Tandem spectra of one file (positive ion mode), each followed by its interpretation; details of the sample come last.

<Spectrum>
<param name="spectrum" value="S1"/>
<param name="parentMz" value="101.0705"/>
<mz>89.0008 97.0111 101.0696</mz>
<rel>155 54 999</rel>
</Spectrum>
Best ion formula, uncertain: C4H9N2O+. tR 11.4 min.

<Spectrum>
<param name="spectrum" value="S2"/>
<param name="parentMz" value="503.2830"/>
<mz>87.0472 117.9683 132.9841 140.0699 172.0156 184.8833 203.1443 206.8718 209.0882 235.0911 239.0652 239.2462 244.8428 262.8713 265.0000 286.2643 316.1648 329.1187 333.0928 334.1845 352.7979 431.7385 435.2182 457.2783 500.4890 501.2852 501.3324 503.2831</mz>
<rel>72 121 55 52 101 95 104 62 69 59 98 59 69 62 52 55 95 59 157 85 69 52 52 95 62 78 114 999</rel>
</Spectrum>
Neutral losses: CH2O2 to 457.2783, C5H8 to 435.2182. No formula scored well. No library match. tR 11.5 min.

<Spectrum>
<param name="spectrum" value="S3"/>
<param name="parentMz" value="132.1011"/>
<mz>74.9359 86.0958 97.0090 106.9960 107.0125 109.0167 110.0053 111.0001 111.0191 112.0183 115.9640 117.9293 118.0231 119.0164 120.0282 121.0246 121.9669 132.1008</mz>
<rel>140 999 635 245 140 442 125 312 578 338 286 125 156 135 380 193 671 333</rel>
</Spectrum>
Ion C6H14NO2+, likely [M+H]+ of C6H13NO2; structure open. Some main peaks are unassigned, so the spectrum may be mixed. tR 11.5 min.

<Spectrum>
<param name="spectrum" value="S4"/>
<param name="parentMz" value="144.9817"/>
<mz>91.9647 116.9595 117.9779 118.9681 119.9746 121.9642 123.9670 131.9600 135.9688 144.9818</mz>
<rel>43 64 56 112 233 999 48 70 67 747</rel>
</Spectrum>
Reads as inorganic or metal-containing ion. (p = 0.80). tR 11.6 min.

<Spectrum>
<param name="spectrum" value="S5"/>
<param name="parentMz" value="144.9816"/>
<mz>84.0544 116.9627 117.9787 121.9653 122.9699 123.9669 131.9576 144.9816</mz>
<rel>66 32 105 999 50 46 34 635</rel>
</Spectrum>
Reads as inorganic or metal-containing ion. (p = 0.80). tR 11.6 min.

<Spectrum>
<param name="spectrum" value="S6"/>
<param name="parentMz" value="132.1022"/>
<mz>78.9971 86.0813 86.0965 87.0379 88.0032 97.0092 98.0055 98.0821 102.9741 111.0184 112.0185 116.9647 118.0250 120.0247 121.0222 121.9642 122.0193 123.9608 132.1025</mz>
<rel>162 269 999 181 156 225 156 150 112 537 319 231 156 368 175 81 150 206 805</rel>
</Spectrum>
Ion C6H14NO2+, likely [M+H]+ of C6H13NO2; structure open. Some main peaks are unassigned, so the spectrum may be mixed. tR 11.6 min.

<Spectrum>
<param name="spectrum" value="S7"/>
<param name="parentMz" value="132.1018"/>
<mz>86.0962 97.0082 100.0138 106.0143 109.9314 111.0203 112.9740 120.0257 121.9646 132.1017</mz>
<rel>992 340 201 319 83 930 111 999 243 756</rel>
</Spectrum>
The ion is C6H14NO2+. Some main peaks are unassigned, so the spectrum may be mixed. tR 11.7 min.

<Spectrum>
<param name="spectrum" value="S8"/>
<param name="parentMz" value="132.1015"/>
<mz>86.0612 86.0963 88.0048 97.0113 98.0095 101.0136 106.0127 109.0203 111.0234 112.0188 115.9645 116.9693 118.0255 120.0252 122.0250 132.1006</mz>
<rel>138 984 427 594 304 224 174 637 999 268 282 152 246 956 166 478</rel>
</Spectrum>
The ion is C6H14NO2+. Some main peaks are unassigned, so the spectrum may be mixed. tR 11.8 min.

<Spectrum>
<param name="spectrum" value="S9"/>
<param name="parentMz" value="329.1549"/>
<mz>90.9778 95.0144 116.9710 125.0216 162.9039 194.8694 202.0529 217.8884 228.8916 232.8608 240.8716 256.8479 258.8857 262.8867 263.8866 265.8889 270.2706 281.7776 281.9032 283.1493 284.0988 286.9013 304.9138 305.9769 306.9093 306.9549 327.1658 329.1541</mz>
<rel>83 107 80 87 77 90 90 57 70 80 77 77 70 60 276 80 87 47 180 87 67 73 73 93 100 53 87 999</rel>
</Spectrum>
Neutral losses: C2H7N to 284.0988, CH2O2 to 283.1493. No formula scored well. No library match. tR 11.8 min.

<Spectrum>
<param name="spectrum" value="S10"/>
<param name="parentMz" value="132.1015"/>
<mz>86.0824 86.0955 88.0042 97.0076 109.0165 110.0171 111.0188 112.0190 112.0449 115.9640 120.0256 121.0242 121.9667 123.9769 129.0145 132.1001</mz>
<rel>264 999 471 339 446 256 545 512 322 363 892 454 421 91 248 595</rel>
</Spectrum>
Neutral losses: CH2O2 to 86.0955. Low-mass fragments fit 86.0955 C5H12N+. Commonly read as 86.0955 (leucine or isoleucine immonium), though other structures fit. No formula scored well. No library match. tR 11.8 min.

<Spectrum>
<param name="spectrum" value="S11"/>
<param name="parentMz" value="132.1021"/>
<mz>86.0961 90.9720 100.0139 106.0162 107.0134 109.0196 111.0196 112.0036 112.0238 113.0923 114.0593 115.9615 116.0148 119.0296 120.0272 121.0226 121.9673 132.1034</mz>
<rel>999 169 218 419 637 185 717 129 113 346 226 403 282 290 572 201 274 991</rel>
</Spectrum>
Ion C6H14NO2+, likely [M+H]+ of C6H13NO2; structure open. Some main peaks are unassigned, so the spectrum may be mixed. tR 11.9 min.

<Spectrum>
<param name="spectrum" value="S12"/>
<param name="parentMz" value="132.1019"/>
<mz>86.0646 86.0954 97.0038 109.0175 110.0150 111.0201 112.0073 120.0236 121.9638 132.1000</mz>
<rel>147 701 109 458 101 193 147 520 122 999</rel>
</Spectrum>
Neutral losses: CH2O2 to 86.0954. Low-mass fragments fit 86.0954 C5H12N+. Commonly read as 86.0954 (leucine or isoleucine immonium), though other structures fit. No formula scored well. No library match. tR 11.9 min.

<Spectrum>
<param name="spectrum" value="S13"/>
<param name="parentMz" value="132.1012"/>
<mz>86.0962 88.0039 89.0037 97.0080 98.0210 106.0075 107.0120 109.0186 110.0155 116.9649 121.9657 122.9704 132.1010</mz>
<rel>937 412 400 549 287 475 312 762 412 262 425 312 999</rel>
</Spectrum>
Best ion formula, uncertain: C6H14NO2+. A better scan would help confirm this. Some main peaks are unassigned, so the spectrum may be mixed. tR 11.9 min.

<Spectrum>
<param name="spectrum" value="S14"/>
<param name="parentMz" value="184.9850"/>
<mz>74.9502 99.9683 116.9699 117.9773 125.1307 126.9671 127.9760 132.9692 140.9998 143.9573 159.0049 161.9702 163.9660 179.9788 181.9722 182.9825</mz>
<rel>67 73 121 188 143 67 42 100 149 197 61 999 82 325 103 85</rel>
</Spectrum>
Reads as inorganic or metal-containing ion. (p = 0.80). tR 12.0 min.

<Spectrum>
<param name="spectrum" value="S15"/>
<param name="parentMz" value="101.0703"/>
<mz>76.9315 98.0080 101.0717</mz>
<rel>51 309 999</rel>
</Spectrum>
Best ion formula, uncertain: C4H9N2O+. A better scan would help confirm this. tR 12.0 min.

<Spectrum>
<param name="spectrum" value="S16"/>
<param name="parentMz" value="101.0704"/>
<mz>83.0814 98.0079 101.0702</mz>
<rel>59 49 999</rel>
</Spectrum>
Best ion formula, uncertain: C4H9N2O+. A better scan would help confirm this. tR 12.0 min.

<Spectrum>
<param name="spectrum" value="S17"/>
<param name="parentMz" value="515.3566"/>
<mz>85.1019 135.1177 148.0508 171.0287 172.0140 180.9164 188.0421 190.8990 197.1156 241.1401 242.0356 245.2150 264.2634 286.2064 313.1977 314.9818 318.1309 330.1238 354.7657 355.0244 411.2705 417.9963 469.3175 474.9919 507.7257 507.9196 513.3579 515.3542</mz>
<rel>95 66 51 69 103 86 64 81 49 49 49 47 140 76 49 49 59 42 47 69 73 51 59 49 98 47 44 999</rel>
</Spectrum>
Neutral losses: C2H6O to 469.3175. Low-mass fragments fit 135.1177 C10H15+, 85.1019 C6H13+. No formula scored well. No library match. tR 12.1 min.

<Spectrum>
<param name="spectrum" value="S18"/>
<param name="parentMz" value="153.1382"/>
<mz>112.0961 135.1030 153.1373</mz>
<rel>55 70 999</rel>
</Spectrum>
Best ion formula, uncertain: C9H17N2+. A better scan would help confirm this. (p = 0.83). tR 12.1 min.

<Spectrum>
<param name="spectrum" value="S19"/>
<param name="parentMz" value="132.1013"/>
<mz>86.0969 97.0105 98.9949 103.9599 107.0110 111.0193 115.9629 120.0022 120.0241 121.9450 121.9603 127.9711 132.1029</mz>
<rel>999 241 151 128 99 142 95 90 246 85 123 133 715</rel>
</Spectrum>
Ion C6H14NO2+, likely [M+H]+ of C6H13NO2; structure open. tR 12.1 min.

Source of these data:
Species: Mus musculus
MS platform: Bruker impact HD (Q-TOF)
Preparation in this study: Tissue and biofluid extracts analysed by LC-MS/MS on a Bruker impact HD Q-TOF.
Treatment: saline (vehicle control)
Time: embryonic day 17.5
Title: Maternal and fetal metabolites during MIA (mouse) E17.5
